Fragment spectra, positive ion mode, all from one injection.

Spectrum(spectrumId="S1", parentMz=546.2828, ions=[(88.0387, 7, "C3H6NO2+"), (93.0689, 3), (95.0852, 2), (98.9839, 8, "H4O4P+"), (105.0696, 4), (106.0495, 4), (107.0855, 3), (117.0696, 2), (119.0840, 5), (121.1002, 4), (125.0001, 4), (129.0546, 5, "C6H9O3+"), (131.0837, 4), (133.1001, 6, "C10H13+"), (145.1006, 2), (147.1155, 4, "C11H15+"), (149.0948, 2), (155.0099, 4, "C3H8O5P+"), (157.0995, 3), (159.1145, 2), (161.1324, 2), (171.1166, 3), (173.0206, 14, "C3H10O6P+"), (175.1470, 2), (184.0728, 100, "C5H15NO4P+"), (185.0768, 7), (185.1318, 3), (189.1638, 3), (203.1791, 8, "C15H23+"), (204.1839, 2), (260.0515, 2), (269.2252, 6, "C20H29+"), (287.2373, 8), (361.2741, 30), (362.2779, 9), (374.2700, 6)])
Assignment: A weak lead: LPS 20:4, C26H44NO9P, [M+H]+. RT = 6.2 min

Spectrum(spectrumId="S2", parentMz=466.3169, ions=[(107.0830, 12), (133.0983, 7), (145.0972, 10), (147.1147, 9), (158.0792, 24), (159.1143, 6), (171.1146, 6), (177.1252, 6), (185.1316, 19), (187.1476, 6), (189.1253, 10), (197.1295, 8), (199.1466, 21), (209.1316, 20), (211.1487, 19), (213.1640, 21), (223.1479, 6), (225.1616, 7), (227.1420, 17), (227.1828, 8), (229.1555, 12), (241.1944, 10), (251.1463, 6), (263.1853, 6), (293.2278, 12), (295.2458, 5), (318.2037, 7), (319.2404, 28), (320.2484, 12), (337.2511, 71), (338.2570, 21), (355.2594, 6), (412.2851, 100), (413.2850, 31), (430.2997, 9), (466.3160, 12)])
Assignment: The ion is C26H44NO6+. A better scan would help confirm this. RT = 4.8 min

Spectrum(spectrumId="S3", parentMz=603.2938, ions=[(91.0541, 6, "C7H7+"), (93.0693, 7, "C7H9+"), (95.0830, 6), (98.9831, 19, "H4O4P+"), (105.0692, 10, "C8H9+"), (107.0863, 7), (119.0848, 11, "C9H11+"), (121.1010, 12, "C9H13+"), (131.0849, 15, "C10H11+"), (133.1010, 22, "C10H13+"), (135.0790, 7, "C9H11O+"), (143.0838, 8), (145.1006, 9, "C11H13+"), (147.0786, 6), (147.1158, 17, "C11H15+"), (155.0098, 100, "C3H8O5P+"), (157.0994, 8), (161.0949, 6, "C11H13O+"), (161.1328, 11), (171.1169, 10, "C13H15+"), (175.1477, 11, "C13H19+"), (185.1324, 14, "C14H17+"), (187.1462, 7), (189.1624, 13, "C14H21+"), (203.1784, 25, "C15H23+"), (204.1816, 8), (243.0244, 7, "C6H12O8P+"), (245.2271, 14), (259.2407, 8, "C19H31+"), (269.2258, 40, "C20H29+"), (270.2287, 8), (287.2361, 44, "C20H31O+"), (288.2411, 15), (317.0607, 6, "C9H18O10P+"), (361.2734, 19, "C23H37O3+"), (362.2777, 7)])
Assignment: Ion formula probably C29H48O11P+. RT = 6.1 min

Spectrum(spectrumId="S4", parentMz=643.2854, ions=[(105.0689, 1), (119.0828, 2), (120.9656, 1), (129.0532, 1), (133.1013, 2, "C10H13+"), (145.0993, 2), (161.1310, 1), (176.9923, 10, "C3H7NaO5P+"), (195.0052, 3), (203.0527, 4, "C6H12NaO6+"), (203.1759, 3), (265.0082, 21, "C6H11NaO8P+"), (266.0133, 2), (269.2252, 2), (283.0179, 38, "C6H13NaO9P+"), (284.0222, 4), (285.0240, 2), (337.2765, 3), (339.0436, 1), (357.0557, 6), (361.2735, 20, "C23H37O3+"), (362.2757, 6), (383.2561, 2, "C25H35O3+"), (401.2656, 10), (402.2676, 3), (463.2204, 37, "C23H37NaO6P+ (C6H12O6 lost)"), (464.2247, 9), (465.2283, 2), (479.1870, 5), (481.2339, 21, "C25H38O7P+ (C4H11NaO5 lost)"), (482.2350, 4), (497.1975, 7), (498.1937, 2), (556.3029, 2), (625.2718, 5, "C29H47NaO11P+ (H2O lost)"), (643.2861, 100, "precursor")])
Assignment: A weak lead: LPI 20:4, C29H49O12P, [M+Na]+. RT = 6.2 min

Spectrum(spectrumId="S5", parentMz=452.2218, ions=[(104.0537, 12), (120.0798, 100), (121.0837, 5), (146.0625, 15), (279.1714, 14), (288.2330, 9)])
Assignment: Small ions: 120.0798 C8H10N+. Candidate ion formulas, none certain: C22H34N3O5S+ 0.18. RT = 4.5 min

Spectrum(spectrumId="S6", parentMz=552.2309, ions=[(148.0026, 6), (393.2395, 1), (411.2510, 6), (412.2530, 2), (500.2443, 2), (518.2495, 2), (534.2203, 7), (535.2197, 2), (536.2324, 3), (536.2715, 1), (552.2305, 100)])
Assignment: Candidate ion formulas, none certain: C27H33F3N3O6+ 0.16. RT = 4.1 min

Spectrum(spectrumId="S7", parentMz=568.3389, ions=[(104.1061, 19, "C5H14NO+"), (123.0559, 6), (146.9789, 10), (184.0727, 100, "C5H15NO4P+"), (185.0754, 7), (313.2728, 7, "C19H37O3+"), (507.2441, 18), (508.2546, 9), (568.3367, 14, "precursor")])
Assignment: Likely the lipid LPC 22:6 (C30H50NO7P, [M+H]+). RT = 6.3 min

Spectrum(spectrumId="S8", parentMz=556.4427, ions=[(87.0443, 6, "C4H7O2+"), (89.0591, 31, "C4H9O2+"), (133.0860, 100, "C6H13O3+"), (134.0892, 9), (177.1123, 42, "C8H17O4+"), (239.1528, 9), (283.1721, 7), (371.2256, 50, "C16H35O9+ (C12H27N lost)"), (372.2300, 10), (373.2315, 12)])
Assignment: [M+NH4]+ of C28H58O9; a weak lead is Octaethylene glycol monododecyl ether, CCCCCCCCCCCCOCCOCCOCCOCCOCCOCCOCCOCCO or something close to it. Likely class: Organooxygen compounds. RT = 7.3 min.
Ranked candidates for C28H58O9 [M+NH4]+: Octaethylene glycol monododecyl ether, CCCCCCCCCCCCOCCOCCOCCOCCOCCOCCOCCOCCO, p=0.64; none of these, p=0.36

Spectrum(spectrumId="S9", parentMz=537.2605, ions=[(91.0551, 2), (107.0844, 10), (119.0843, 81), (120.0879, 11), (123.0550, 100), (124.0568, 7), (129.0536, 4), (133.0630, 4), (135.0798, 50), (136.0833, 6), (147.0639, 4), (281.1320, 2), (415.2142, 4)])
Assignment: Small ions: 135.0798 C9H11O+, 123.0550 C6H7N2O+, 119.0843 C9H11+, 107.0844 C8H11+. RT = 5.8 min

Spectrum(spectrumId="S10", parentMz=702.5384, ions=[(89.0581, 30), (131.0723, 5), (133.0857, 100, "C6H13O3+"), (177.1121, 49, "C8H17O4+"), (178.1113, 5), (221.1361, 5), (265.1673, 12, "C15H23NO3+•"), (283.1794, 11), (309.1844, 5, "C21H25O2+"), (425.2138, 9), (425.2848, 24), (426.2890, 6), (503.3060, 42, "C22H47O12+ (C13H29N lost)"), (504.3075, 10), (505.3104, 6), (702.5377, 25, "precursor")])
Assignment: Ion formula probably C35H76NO12+. RT = 7.6 min.
Ranked candidates for C35H72O12 [M+NH4]+: CCCCCCCCCCCCCOCCOCCOCCOCCOCCOCCOCCOCCOCCOCCOCCO, p=0.41; none of these, p=0.59

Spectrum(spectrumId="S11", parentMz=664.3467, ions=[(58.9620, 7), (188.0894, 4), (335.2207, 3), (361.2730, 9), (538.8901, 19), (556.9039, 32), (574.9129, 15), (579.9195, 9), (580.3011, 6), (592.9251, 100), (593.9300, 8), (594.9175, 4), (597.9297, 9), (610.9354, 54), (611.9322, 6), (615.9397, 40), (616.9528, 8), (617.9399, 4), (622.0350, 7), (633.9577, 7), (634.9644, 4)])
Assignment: Ion formula probably C31H55NO12P+. A better scan would help confirm this. Some main peaks are unassigned, so the spectrum may be mixed. RT = 6.2 min

Spectrum(spectrumId="S12", parentMz=600.4696, ions=[(89.0591, 40, "C4H9O2+"), (131.0683, 6), (133.0851, 100, "C6H13O3+"), (134.0879, 8), (177.1118, 59, "C8H17O4+"), (178.1120, 10), (221.1397, 8), (371.2299, 6), (415.2516, 72, "C18H39O10+ (C12H27N lost)"), (416.2616, 13)])
Assignment: Likely Polidocanol, CCCCCCCCCCCCOCCOCCOCCOCCOCCOCCOCCOCCOCCO or a close isomer (C30H62O10, [M+NH4]+). Likely class: Organooxygen compounds. RT = 7.2 min.
Ranked candidates for C30H62O10 [M+NH4]+: Polidocanol, CCCCCCCCCCCCOCCOCCOCCOCCOCCOCCOCCOCCOCCO, p=0.73; none of these, p=0.27

Spectrum(spectrumId="S13", parentMz=306.1705, ions=[(135.0797, 100, "C9H11O+ (C8H13NO3 lost)"), (136.0870, 4), (149.0966, 11), (213.1276, 5), (274.2173, 12), (275.2193, 6)])
Assignment: Ion formula probably C17H24NO4+. RT = 5.1 min

Spectrum(spectrumId="S14", parentMz=570.2845, ions=[(88.0387, 12, "C3H6NO2+"), (91.0530, 3), (93.0708, 2), (98.9817, 4), (106.0498, 3), (117.0684, 2), (119.0850, 2), (124.9993, 3), (131.0869, 3), (133.1017, 4), (135.1178, 3), (143.0862, 2), (145.1004, 7, "C11H13+"), (146.9798, 3), (155.0103, 3), (159.1149, 2), (161.1306, 2), (171.1158, 3), (173.0208, 10, "C3H10O6P+"), (173.1340, 2), (183.1179, 3), (184.0726, 100, "C5H15NO4P+"), (185.0755, 7), (185.1343, 4), (194.9995, 3), (311.2399, 4), (361.2765, 4), (385.2751, 20), (386.2748, 8), (398.2681, 3), (401.2702, 2), (463.2237, 3), (481.2284, 13), (482.2391, 6), (568.2726, 3), (568.3374, 3)])
Assignment: Likely the lipid LPS 22:6 (C28H44NO9P, [M+H]+). RT = 6.2 min

Spectrum(spectrumId="S15", parentMz=322.2372, ions=[(122.0597, 3, "C7H8NO+"), (123.0671, 5), (136.0748, 10, "C8H10NO+ (C11H22O2 lost)"), (178.1208, 2), (179.1293, 11, "C11H17NO+•"), (180.1379, 3, "C11H18NO+ (C8H14O2 lost)"), (192.1368, 3, "C12H18NO+ (C7H14O2 lost)"), (262.2158, 9, "C17H28NO+ (C2H4O2 lost)"), (263.2173, 2), (290.2113, 56, "C18H28NO2+ (CH4O lost)"), (291.2146, 11), (320.2726, 2), (322.2373, 100, "precursor")])
Assignment: [M+H]+ of C19H31NO3; a weak lead is methyl 12-(5-hydroxy-6-methyl-2-pyridinyl)dodecanoate, COC(=O)CCCCCCCCCCCc1ccc(O)c(C)n1 or something close to it. RT = 4.8 min.
Ranked candidates for C19H31NO3 [M+H]+: methyl 12-(5-hydroxy-6-methyl-2-pyridinyl)dodecanoate, COC(=O)CCCCCCCCCCCc1ccc(O)c(C)n1, p=0.27; none of these, p=0.73

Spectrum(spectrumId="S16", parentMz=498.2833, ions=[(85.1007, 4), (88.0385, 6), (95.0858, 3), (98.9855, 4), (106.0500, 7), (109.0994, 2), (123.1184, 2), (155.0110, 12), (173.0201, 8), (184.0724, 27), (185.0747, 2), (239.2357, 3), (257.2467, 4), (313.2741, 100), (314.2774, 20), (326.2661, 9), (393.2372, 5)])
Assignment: The ion is C22H45NO9P+. A better scan would help confirm this. RT = 6.4 min

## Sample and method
Organism: Mus musculus
Instrument: impact
Method: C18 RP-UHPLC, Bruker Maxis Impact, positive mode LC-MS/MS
